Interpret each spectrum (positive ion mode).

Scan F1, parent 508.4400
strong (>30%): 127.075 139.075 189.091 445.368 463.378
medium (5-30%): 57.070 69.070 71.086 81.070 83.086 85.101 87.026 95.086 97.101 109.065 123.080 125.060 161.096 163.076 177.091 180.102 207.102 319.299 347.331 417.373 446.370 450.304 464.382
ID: Small ions: 97.101 C7H13+, 95.086 C7H11+, 85.101 C6H13+, 83.086 C6H11+, 81.070 C6H9+, 71.086 C5H11+, 69.070 C5H9+, 57.070 C4H9+. No formula scored well. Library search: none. It comes off at 6.1 min.

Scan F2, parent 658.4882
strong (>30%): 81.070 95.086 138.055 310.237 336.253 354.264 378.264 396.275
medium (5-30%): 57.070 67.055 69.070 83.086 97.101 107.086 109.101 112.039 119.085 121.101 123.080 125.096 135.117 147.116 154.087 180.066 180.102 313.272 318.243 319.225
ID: Composition C36H68NO9+; not identified further. A better scan would help confirm this. (p = 0.95). It comes off at 5.9 min.
Peaks:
396.275 C22H38NO5+
354.264 C20H36NO4+
336.253 C20H34NO3+
319.225 C20H31O3+
318.243 C20H32NO2+
313.272 C19H37O3+
310.237 C18H32NO3+
180.102 C10H14NO2+
180.066 C9H10NO3+
154.087 C8H12NO2+
147.116 C11H15+
125.096 C8H13O+
123.080 C8H11O+
119.085 C9H11+
109.101 C8H13+
107.086 C8H11+
97.101 C7H13+
95.086 C7H11+
83.086 C6H11+
81.070 C6H9+
69.070 C5H9+
67.055 C5H7+
57.070 C4H9+

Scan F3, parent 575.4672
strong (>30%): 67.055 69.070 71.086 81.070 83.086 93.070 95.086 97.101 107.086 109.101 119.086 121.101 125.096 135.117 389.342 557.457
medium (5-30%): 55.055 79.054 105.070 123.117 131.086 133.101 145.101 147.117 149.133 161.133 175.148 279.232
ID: Best ion formula, uncertain: C36H63O5+. Likely class: Glycerolipids. (p = 0.86). It comes off at 6.0 min.
Peaks:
557.457 C36H61O4+ (H2O lost)
389.342 C26H45O2+
279.232 C18H31O2+
175.148 C13H19+
161.133 C12H17+
149.133 C11H17+
147.117 C11H15+
145.101 C11H13+
131.086 C10H11+
125.096 C8H13O+
123.117 C9H15+
119.086 C9H11+
109.101 C8H13+
107.086 C8H11+
105.070 C8H9+
97.101 C7H13+
95.086 C7H11+
93.070 C7H9+
83.086 C6H11+
81.070 C6H9+
79.054 C6H7+
71.086 C5H11+
69.070 C5H9+
67.055 C5H7+
55.055 C4H7+

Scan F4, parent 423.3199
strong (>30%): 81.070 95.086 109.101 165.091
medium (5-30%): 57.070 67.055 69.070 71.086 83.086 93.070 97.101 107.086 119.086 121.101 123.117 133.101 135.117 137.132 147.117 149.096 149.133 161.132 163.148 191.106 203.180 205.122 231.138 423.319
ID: Small ions: 163.148 C12H19+, 161.132 C12H17+, 149.133 C11H17+, 147.117 C11H15+, 137.132 C10H17+, 123.117 C9H15+, 119.086 C9H11+, 109.101 C8H13+, 107.086 C8H11+, 97.101 C7H13+, 95.086 C7H11+, 93.070 C7H9+, 83.086 C6H11+, 81.070 C6H9+, 71.086 C5H11+, 69.070 C5H9+, 67.055 C5H7+, 57.070 C4H9+. Formula candidates: C24H43N2O4+ (100% of fragment height). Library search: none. It comes off at 6.0 min.

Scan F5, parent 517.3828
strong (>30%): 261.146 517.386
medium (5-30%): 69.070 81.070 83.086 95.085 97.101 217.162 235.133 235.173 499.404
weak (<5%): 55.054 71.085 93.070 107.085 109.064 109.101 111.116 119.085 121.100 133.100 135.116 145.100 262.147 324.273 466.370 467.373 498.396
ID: Ion C30H54NaO5+, likely [M+Na]+ of C30H54O5; structure open. A better scan would help confirm this. (p = 0.81). It comes off at 6.1 min.
Peaks:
517.386 C30H54NaO5+ (precursor)
261.146 C14H22NaO3+
235.133 C14H19O3+
109.101 C8H13+
97.101 C7H13+
95.085 C7H11+
83.086 C6H11+
81.070 C6H9+
69.070 C5H9+

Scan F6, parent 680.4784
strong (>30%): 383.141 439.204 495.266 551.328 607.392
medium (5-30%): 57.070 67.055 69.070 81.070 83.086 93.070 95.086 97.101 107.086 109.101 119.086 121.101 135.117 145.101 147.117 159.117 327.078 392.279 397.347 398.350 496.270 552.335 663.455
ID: [M+NH4]+ of C42H63O4P, probably Tris(2,4-di-tert-butylphenyl)phosphate, CC(C)(C)c1ccc(OP(=O)(Oc2ccc(C(C)(C)C)cc2C(C)(C)C)Oc2ccc(C(C)(C)C)cc2C(C)(C)C)c(C(C)(C)C)c1. Likely class: Organic phosphoric acids and derivatives. (p = 0.80). It comes off at 5.9 min.
Possible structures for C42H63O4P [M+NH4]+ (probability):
Tris(2,4-di-tert-butylphenyl)phosphate, CC(C)(C)c1ccc(OP(=O)(Oc2ccc(C(C)(C)C)cc2C(C)(C)C)Oc2ccc(C(C)(C)C)cc2C(C)(C)C)c(C(C)(C)C)c1, p=0.80
something else, p=0.20
Peaks:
663.455 C42H64O4P+ (NH3 lost)
607.392 C38H56O4P+ (C4H11N lost)
551.328 C34H48O4P+
495.266 C30H40O4P+
439.204 C26H32O4P+
397.347 C28H45O+
383.141 C22H24O4P+
159.117 C12H15+
147.117 C11H15+
145.101 C11H13+
119.086 C9H11+
109.101 C8H13+
107.086 C8H11+
97.101 C7H13+
95.086 C7H11+
93.070 C7H9+
83.086 C6H11+
81.070 C6H9+
69.070 C5H9+
67.055 C5H7+
57.070 C4H9+

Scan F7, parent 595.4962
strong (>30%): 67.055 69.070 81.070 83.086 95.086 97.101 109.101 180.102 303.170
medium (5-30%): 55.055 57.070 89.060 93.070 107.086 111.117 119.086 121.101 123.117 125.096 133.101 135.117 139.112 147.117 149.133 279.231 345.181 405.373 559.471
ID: Small ions: 149.133 C11H17+, 147.117 C11H15+, 123.117 C9H15+, 119.086 C9H11+, 111.117 C8H15+, 109.101 C8H13+, 107.086 C8H11+, 97.101 C7H13+, 95.086 C7H11+, 93.070 C7H9+, 89.060 C4H9O2+, 83.086 C6H11+, 81.070 C6H9+, 69.070 C5H9+, 67.055 C5H7+, 57.070 C4H9+, 55.055 C4H7+. No formula scored well. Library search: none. It comes off at 6.1 min.

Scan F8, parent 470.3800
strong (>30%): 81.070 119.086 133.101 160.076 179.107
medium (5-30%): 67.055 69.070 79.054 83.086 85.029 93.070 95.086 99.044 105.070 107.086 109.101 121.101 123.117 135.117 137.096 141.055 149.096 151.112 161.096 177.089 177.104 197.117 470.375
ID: Small ions: 123.117 C9H15+, 119.086 C9H11+, 109.101 C8H13+, 107.086 C8H11+, 105.070 C8H9+, 95.086 C7H11+, 93.070 C7H9+, 85.029 C4H5O2+, 83.086 C6H11+, 81.070 C6H9+, 79.054 C6H7+, 69.070 C5H9+, 67.055 C5H7+. Formula candidates: C27H52NO5+ (100% of fragment height). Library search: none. It comes off at 5.9 min.

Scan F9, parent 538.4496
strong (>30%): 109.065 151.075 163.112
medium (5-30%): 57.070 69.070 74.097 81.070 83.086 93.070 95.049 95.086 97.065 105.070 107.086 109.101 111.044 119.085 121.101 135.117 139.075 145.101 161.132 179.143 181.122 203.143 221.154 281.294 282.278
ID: Small ions: 161.132 C12H17+, 145.101 C11H13+, 119.085 C9H11+, 109.101 C8H13+, 107.086 C8H11+, 105.070 C8H9+, 95.086 C7H11+, 93.070 C7H9+, 83.086 C6H11+, 81.070 C6H9+, 74.097 C4H12N+, 69.070 C5H9+, 57.070 C4H9+. Formula candidates: C32H60NO5+ (96% of fragment height). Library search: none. It comes off at 6.1 min.

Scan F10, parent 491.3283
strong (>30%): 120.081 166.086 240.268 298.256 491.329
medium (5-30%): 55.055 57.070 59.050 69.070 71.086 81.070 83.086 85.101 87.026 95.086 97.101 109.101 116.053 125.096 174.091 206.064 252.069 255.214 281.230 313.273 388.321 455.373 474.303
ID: Ion C28H47N2O3S+, likely [M+H]+ of C28H46N2O3S; structure open. (p = 0.89). It comes off at 6.0 min.
Possible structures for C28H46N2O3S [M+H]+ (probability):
CCCCCCCCCCCCCCCC1NC(C(=O)NC(Cc2ccccc2)C(=O)O)CS1 (in silico), p=0.17
something else, p=0.83
Peaks:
491.329 C28H47N2O3S+ (precursor)
474.303 C28H44NO3S+ (NH3 lost)
388.321 C25H42NO2+
313.273 C19H37O3+
298.256 C18H36NS+
281.230 C18H33S+
255.214 C16H31S+
252.069 C12H14NO3S+
240.268 C16H34N+
206.064 C11H12NOS+
174.091 C11H12NO+
166.086 C9H12NO2+
125.096 C8H13O+
120.081 C8H10N+
116.053 C5H10NS+
109.101 C8H13+
97.101 C7H13+
95.086 C7H11+
87.026 C4H7S+
85.101 C6H13+
83.086 C6H11+
81.070 C6H9+
71.086 C5H11+
69.070 C5H9+
59.050 C3H7O+
57.070 C4H9+
55.055 C4H7+

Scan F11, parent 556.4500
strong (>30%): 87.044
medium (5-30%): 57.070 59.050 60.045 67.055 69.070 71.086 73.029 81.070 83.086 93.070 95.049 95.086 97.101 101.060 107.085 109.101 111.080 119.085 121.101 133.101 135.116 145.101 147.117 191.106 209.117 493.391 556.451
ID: Small ions: 147.117 C11H15+, 145.101 C11H13+, 119.085 C9H11+, 109.101 C8H13+, 107.085 C8H11+, 97.101 C7H13+, 95.086 C7H11+, 93.070 C7H9+, 87.044 C4H7O2+, 83.086 C6H11+, 81.070 C6H9+, 73.029 C3H5O2+, 71.086 C5H11+, 69.070 C5H9+, 67.055 C5H7+, 60.045 C2H6NO+, 59.050 C3H7O+, 57.070 C4H9+. No formula scored well. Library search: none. It comes off at 6.1 min.

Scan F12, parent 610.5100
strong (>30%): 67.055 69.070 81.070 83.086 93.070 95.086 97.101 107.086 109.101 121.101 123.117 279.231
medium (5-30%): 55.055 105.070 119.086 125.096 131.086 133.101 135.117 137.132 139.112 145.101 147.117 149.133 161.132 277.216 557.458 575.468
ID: Small ions: 161.132 C12H17+, 149.133 C11H17+, 147.117 C11H15+, 145.101 C11H13+, 137.132 C10H17+, 131.086 C10H11+, 123.117 C9H15+, 119.086 C9H11+, 109.101 C8H13+, 107.086 C8H11+, 105.070 C8H9+, 97.101 C7H13+, 95.086 C7H11+, 93.070 C7H9+, 83.086 C6H11+, 81.070 C6H9+, 69.070 C5H9+, 67.055 C5H7+, 55.055 C4H7+. No formula scored well. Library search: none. It comes off at 5.9 min.

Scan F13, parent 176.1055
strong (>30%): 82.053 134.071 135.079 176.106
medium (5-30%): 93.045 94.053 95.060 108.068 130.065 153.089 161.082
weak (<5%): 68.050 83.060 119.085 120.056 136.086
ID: Mass differences fit C2H6O to 130.065. Small ions: 130.065 C9H8N+. No formula scored well. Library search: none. It comes off at 6.1 min.

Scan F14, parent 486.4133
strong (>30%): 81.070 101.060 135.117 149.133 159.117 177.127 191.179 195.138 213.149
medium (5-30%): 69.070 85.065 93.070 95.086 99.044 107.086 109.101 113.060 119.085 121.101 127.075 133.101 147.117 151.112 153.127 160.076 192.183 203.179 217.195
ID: Ion C28H56NO5+, likely [M+NH4]+ of C28H52O5; structure open. A better scan would help confirm this. (p = 0.86). It comes off at 6.0 min.
Peaks:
217.195 C16H25+
213.149 C12H21O3+
203.179 C15H23+
195.138 C12H19O2+
191.179 C14H23+
177.127 C12H17O+
160.076 C10H10NO+
159.117 C12H15+
153.127 C10H17O+
151.112 C10H15O+
149.133 C11H17+
147.117 C11H15+
127.075 C7H11O2+
119.085 C9H11+
113.060 C6H9O2+
109.101 C8H13+
107.086 C8H11+
101.060 C5H9O2+
99.044 C5H7O2+
95.086 C7H11+
93.070 C7H9+
85.065 C5H9O+
81.070 C6H9+
69.070 C5H9+

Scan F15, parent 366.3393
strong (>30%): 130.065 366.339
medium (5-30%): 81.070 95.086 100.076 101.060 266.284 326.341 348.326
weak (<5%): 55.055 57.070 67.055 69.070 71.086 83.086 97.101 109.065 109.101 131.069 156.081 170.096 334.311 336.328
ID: Best ion formula, uncertain: C23H44NO2+. A better scan would help confirm this. It comes off at 6.0 min.

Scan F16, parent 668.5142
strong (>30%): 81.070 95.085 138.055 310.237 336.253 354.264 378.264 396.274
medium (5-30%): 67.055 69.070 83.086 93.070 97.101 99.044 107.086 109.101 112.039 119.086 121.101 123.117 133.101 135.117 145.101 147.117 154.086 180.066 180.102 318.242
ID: Best ion formula, uncertain: C38H70NO8+. A better scan would help confirm this. (p = 0.68). It comes off at 6.1 min.
Peaks:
396.274 C22H38NO5+
378.264 C22H36NO4+
354.264 C20H36NO4+
336.253 C20H34NO3+
318.242 C20H32NO2+
310.237 C18H32NO3+
180.102 C10H14NO2+
180.066 C9H10NO3+
154.086 C8H12NO2+
147.117 C11H15+
145.101 C11H13+
123.117 C9H15+
119.086 C9H11+
109.101 C8H13+
107.086 C8H11+
99.044 C5H7O2+
97.101 C7H13+
95.085 C7H11+
93.070 C7H9+
83.086 C6H11+
81.070 C6H9+
69.070 C5H9+
67.055 C5H7+

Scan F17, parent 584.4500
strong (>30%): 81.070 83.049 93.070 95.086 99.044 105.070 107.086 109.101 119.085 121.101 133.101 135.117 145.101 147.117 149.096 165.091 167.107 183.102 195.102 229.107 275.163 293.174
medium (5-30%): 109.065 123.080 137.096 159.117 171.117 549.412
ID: Best ion formula, uncertain: C33H62NO7+. (p = 0.58). It comes off at 6.1 min.
Peaks:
549.412 C33H57O6+ (H2O + NH3 lost)
293.174 C17H25O4+
275.163 C17H23O3+
229.107 C11H17O5+
195.102 C11H15O3+
183.102 C10H15O3+
171.117 C13H15+
167.107 C10H15O2+
165.091 C10H13O2+
159.117 C12H15+
149.096 C10H13O+
147.117 C11H15+
145.101 C11H13+
137.096 C9H13O+
123.080 C8H11O+
119.085 C9H11+
109.101 C8H13+
109.065 C7H9O+
107.086 C8H11+
105.070 C8H9+
99.044 C5H7O2+
95.086 C7H11+
93.070 C7H9+
83.049 C5H7O+
81.070 C6H9+

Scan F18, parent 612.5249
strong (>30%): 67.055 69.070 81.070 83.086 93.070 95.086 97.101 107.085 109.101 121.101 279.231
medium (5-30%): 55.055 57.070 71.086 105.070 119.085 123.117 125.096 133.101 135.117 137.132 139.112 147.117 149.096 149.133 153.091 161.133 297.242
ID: Likely the lipid FA 36:3;O4 (C36H66O6, [M+NH4]+). (p = 0.80). It comes off at 6.1 min.
Peaks:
297.242 C18H33O3+
279.231 C18H31O2+
161.133 C12H17+
153.091 C9H13O2+
149.133 C11H17+
149.096 C10H13O+
147.117 C11H15+
139.112 C9H15O+
137.132 C10H17+
125.096 C8H13O+
123.117 C9H15+
119.085 C9H11+
109.101 C8H13+
107.085 C8H11+
105.070 C8H9+
97.101 C7H13+
95.086 C7H11+
93.070 C7H9+
83.086 C6H11+
81.070 C6H9+
71.086 C5H11+
69.070 C5H9+
67.055 C5H7+
57.070 C4H9+
55.055 C4H7+

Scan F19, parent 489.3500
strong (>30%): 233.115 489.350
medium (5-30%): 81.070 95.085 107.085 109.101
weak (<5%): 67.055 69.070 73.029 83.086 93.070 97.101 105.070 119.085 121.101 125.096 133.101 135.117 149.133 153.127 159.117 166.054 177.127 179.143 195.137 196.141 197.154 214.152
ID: Small ions: 109.101 C8H13+, 107.085 C8H11+, 95.085 C7H11+, 81.070 C6H9+. No formula scored well. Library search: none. It comes off at 6.0 min.

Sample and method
Organism or sample type: Homo sapiens
MS platform: Q Exactive
This injection: method: C18 positive ESI, Q Exactive; extract: ethanol-water (9:1); clinical group: healthy; material: feces
Dataset: Amerindians UrbanizationGradient
